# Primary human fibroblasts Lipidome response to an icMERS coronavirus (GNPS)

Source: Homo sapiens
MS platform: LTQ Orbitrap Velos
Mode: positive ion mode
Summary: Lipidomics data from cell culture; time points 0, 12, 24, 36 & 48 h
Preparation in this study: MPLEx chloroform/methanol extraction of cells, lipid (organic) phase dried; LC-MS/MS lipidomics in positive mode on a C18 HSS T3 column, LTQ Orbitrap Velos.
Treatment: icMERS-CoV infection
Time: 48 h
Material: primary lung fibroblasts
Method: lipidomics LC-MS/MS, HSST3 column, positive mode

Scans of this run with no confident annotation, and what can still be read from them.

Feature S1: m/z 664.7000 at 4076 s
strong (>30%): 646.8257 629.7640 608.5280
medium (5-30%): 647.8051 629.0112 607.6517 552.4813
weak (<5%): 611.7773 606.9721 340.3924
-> Best ion formula, uncertain: C44H90NO2+. A better scan would help confirm this. Some main peaks are unassigned, so the spectrum may be mixed.

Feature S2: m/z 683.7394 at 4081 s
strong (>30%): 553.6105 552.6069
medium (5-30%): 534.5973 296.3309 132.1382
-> Likely inorganic or metal-containing ion. A better scan would help confirm this.

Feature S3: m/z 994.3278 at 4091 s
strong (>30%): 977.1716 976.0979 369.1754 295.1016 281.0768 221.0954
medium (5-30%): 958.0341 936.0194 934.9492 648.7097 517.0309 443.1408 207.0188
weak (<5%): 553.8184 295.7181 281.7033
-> Likely siloxane background ion. A better scan would help confirm this.

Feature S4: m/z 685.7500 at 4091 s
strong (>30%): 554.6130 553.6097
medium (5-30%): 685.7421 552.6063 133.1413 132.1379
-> Likely inorganic or metal-containing ion. A better scan would help confirm this.

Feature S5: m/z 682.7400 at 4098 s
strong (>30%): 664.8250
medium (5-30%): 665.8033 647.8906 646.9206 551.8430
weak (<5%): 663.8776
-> Likely inorganic or metal-containing ion. A better scan would help confirm this.

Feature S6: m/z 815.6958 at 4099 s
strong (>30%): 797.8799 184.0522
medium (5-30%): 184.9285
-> Likely formula C47H95N2O6P ([M+H]+, ion C47H96N2O6P+). A better scan would help confirm this.

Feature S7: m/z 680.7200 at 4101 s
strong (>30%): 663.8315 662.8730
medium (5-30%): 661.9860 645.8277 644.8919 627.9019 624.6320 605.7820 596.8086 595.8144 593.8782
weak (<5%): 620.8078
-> Likely inorganic or metal-containing ion. A better scan would help confirm this.

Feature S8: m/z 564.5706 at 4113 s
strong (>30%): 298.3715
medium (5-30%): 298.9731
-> Best ion formula, uncertain: C37H74NO2+. A better scan would help confirm this. Some main peaks are unassigned, so the spectrum may be mixed.

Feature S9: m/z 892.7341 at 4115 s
strong (>30%): 875.8809 547.5403 [C37H71O2+]
medium (5-30%): 875.2582 857.7981 833.7532 625.6024 621.5780 [C40H77O4+] 573.5591 [C39H73O2+] 311.2468
weak (<5%): 647.6579 623.5974 [C40H79O4+] 619.6274 595.5939 571.5734
-> Best ion formula, uncertain: C57H98NO6+.

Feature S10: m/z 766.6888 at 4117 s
strong (>30%): 521.5652 [C36H73O+] 495.5464 [C34H71O+]
medium (5-30%): 749.8087 577.6546 549.6062 523.5664 509.5704 507.5720 493.5444 467.5088
-> Ion formula C47H92NO6+; adduct and structure open. Likely class: Glycerolipids. A better scan would help confirm this.

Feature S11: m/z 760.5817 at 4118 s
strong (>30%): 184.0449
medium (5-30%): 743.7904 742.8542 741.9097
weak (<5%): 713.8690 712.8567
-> Ion formula C42H83NO8P+; adduct and structure open. A better scan would help confirm this.

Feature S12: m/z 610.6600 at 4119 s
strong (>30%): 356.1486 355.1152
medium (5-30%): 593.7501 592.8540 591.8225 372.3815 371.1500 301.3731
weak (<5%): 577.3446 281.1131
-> Likely siloxane background ion. A better scan would help confirm this.

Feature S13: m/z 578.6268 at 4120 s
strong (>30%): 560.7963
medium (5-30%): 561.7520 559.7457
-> Best ion formula, uncertain: C39H80NO+. A better scan would help confirm this.

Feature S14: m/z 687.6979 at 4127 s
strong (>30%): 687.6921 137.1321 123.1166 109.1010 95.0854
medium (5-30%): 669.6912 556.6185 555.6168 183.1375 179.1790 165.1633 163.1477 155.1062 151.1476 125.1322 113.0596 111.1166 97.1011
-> Precursor loses H2O to 669.6912. Tentative formulas, best first: C47H91O2+ 0.89. Under C47H91O2+: fragment formulas: 669.6912 C47H89O+, 183.1375 C11H19O2+, 179.1790 C13H23+, 165.1633 C12H21+, 163.1477 C12H19+, 155.1062 C9H15O2+, 151.1476 C11H19+, 137.1321 C10H17+, 125.1322 C9H17+, 123.1166 C9H15+, 113.0596 C6H9O2+, 111.1166 C8H15+, 109.1010 C8H13+, 97.1011 C7H13+, 95.0854 C7H11+. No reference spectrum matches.

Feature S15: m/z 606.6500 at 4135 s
strong (>30%): 606.6546 [precursor] 340.3569 [C22H46NO+] 284.2944 [C18H38NO+]
medium (5-30%): 300.3255 [C19H42NO+]
weak (<5%): 356.3881 [C23H50NO+] 312.3259 [C20H42NO+]
-> Best ion formula, uncertain: C41H84NO+.
Candidates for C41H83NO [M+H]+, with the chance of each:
CCCCCCCCCCCCCCCCCCCCCC(=O)NCCCCCCCCCCCCCCCCCCC (in silico), p=0.07
CCCCCCCCCCCCCCCCCCCCCCCNC(=O)CCCCCCCCCCCCCCCCC (in silico), p=0.05
none of these, p=0.88
